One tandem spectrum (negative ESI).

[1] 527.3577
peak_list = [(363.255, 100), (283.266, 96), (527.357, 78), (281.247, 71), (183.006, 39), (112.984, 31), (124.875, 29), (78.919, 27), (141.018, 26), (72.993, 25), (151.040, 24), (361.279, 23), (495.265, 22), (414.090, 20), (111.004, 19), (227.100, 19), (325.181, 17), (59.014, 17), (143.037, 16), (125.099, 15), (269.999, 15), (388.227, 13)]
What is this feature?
No confident match or formula. It comes off at 201 s. Energy setting: 20.

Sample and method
Study organism: Mesocricetus auratus
Instrument: Agilent 6545 QTOF
Study design: Untargeted lipidomics of Syrian hamster brain across hibernation stages: torpor, arousal and euthermic control. The study uses iterative MS/MS to annotate brain lipids and re-identify a methylated lysophosphatidic acid that increases in torpor.
Run details: chromatography: Reversed phase; Agilent InfinityLab Poroshell 120 EC-C18 (100 x 3mm,2.7um); material: Brain
Title: Advanced Lipidomics Using UHPLC-ESI-QTOF-MS/MS Reveals Novel Lipids in Hibernating Syrian Hamsters
